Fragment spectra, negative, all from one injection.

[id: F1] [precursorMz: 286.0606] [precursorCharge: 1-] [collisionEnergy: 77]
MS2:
79.9571  100,
80.9649  10 "HO3S-",
113.0355  6,
124.0072  53 "C2H6NO3S-",
131.0825  7,
136.0073  4 "C3H6NO3S-",
151.0399  5 "C8H7O3-",
162.0559  10,
166.0541  49 "C5H12NO3S-",
242.0699  16 "C7H16NO6S- loss of CO2"
//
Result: Ion formula probably C8H16NO8S-. The spectrum may be mixed. Elutes at 16.1 min.

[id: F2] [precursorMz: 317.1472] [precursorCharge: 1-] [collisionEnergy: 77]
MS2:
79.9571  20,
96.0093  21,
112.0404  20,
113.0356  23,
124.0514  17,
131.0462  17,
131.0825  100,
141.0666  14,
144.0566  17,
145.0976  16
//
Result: Small ions: 145.0976 C6H13N2O2-, 141.0666 C6H9N2O2-, 131.0825 C5H11N2O2-, 124.0514 C5H6N3O-, 113.0356 C4H5N2O2-, 112.0404 C5H6NO2-, 96.0093 C4H2NO2-. Ranked ion formulas (unconfirmed): C12H21N4O6- (score 0.10, explains 90%). Elutes at 16.1 min.

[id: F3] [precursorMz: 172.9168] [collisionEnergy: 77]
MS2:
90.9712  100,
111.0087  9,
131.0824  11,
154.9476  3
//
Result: Likely inorganic or metal-containing ion. Elutes at 16.2 min.

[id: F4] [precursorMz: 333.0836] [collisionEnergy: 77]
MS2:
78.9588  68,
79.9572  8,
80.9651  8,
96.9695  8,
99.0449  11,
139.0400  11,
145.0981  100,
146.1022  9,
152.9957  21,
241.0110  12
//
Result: Small ions: 139.0400 C7H7O3-, 99.0449 C5H7O2-. The spectrum may be mixed. Elutes at 16.2 min.

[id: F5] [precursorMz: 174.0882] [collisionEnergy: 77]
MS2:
57.0342  4,
59.0134  10 "C2H3O2-",
69.0343  10 "C4H5O-",
85.0293  4,
87.0086  16 "C3H3O3- loss of C3H9N3",
87.0450  70 "C4H7O2- loss of C2H5N3O",
90.9712  100,
111.0087  5,
131.0824  52 "C5H11N2O2- loss of HNCO",
132.0860  4
//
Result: Ion C6H12N3O3-, likely [M-H]- of C6H13N3O3; structure open. Elutes at 16.1 min.
Structure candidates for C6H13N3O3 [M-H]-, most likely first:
- 3-[2-(carbamoylamino)ethylamino]propanoic acid, NC(=O)NCCNCCC(=O)O, p=0.08
- 5-amino-2-(carbamoylamino)pentanoic acid, NCCCC(NC(N)=O)C(=O)O, p=0.03
- other, p=0.89

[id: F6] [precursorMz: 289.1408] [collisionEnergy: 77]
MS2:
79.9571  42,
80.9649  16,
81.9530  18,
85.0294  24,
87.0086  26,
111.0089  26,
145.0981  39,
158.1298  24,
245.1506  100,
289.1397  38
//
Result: Losses from the precursor: CO2 to 245.1506. Small ions: 158.1298 C7H16N3O-, 145.0981 C6H13N2O2-, 111.0089 C5H3O3-, 87.0086 C3H3O3-, 85.0294 C4H5O2-. Elutes at 16.2 min.

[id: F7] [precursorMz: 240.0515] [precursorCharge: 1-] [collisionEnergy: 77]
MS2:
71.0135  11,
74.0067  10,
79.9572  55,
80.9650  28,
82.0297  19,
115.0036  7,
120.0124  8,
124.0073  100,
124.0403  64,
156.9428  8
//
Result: Small ions: 124.0403 C6H6NO2-, 115.0036 C4H3O4-, 82.0297 C4H4NO-, 71.0135 C3H3O2-. Elutes at 16.2 min.

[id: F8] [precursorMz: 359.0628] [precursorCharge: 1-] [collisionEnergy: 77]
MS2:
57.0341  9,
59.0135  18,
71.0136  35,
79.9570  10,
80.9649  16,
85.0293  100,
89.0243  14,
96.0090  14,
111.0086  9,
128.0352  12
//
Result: Small ions: 128.0352 C5H6NO3-, 111.0086 C5H3O3-, 96.0090 C4H2NO2-, 89.0243 C3H5O3-, 85.0293 C4H5O2-, 71.0136 C3H3O2-, 59.0135 C2H3O2-, 57.0341 C3H5O-. Ranked ion formulas (unconfirmed): C15H11N4O7- (score 0.42, explains 82%). Elutes at 16.1 min.

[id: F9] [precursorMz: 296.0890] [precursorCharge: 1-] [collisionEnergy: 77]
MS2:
71.0135  6 "C3H3O2-",
78.9588  7,
79.9570  5,
80.9650  7,
118.0409  100 "C6H4N3-",
119.0442  6,
144.0564  12 "C8H6N3-",
146.0356  5 "C7H4N3O-",
154.0617  4 "C6H8N3O2-",
252.0993  10 "C11H14N3O4- loss of CO2"
//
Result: Ion formula probably C12H14N3O6-. Elutes at 16.1 min.

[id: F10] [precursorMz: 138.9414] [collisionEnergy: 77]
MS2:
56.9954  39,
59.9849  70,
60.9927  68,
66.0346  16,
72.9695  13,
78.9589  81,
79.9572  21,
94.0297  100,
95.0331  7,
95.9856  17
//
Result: Not annotated. Elutes at 16.1 min.

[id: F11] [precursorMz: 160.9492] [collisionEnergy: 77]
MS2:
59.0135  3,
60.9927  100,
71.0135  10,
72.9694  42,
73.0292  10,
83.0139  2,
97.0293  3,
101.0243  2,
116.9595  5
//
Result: No annotation. Elutes at 16.1 min.

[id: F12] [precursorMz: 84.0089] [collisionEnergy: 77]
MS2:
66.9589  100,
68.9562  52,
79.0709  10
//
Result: Ion C3H2NO2-, likely [M-H]- of C3H3NO2; structure open. Elutes at 16.1 min.

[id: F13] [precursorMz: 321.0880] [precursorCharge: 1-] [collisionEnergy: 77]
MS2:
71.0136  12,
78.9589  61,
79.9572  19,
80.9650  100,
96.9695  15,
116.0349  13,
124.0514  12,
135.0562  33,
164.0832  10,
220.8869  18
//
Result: Small ions: 124.0514 C5H6N3O-, 116.0349 C4H6NO3-, 71.0136 C3H3O2-. The spectrum may be mixed. Elutes at 16.2 min.

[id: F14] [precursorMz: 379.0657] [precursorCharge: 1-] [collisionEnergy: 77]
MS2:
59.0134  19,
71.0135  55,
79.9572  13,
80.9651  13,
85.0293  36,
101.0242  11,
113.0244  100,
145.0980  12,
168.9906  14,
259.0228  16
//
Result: Small ions: 145.0980 C6H13N2O2-, 113.0244 C5H5O3-, 101.0242 C4H5O3-, 85.0293 C4H5O2-, 71.0135 C3H3O2-, 59.0134 C2H3O2-. Elutes at 16.2 min.

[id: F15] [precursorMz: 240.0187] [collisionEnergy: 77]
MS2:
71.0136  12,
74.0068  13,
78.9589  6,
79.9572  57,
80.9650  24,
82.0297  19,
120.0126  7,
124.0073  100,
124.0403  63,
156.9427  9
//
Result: Small ions: 124.0403 C6H6NO2-, 82.0297 C4H4NO-, 71.0136 C3H3O2-. Ranked ion formulas (unconfirmed): C6H10NO7S- (score 0.45, explains 75%). The spectrum may be mixed. Elutes at 16.2 min.

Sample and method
Source given for the study: Mus musculus
Instrument: Thermo Q Exactive Orbitrap
Run details: chromatography: HILIC; Merck SeQuant ZIC-pHILIC (150 x 2.1mm,5um); material: Feces
Dataset: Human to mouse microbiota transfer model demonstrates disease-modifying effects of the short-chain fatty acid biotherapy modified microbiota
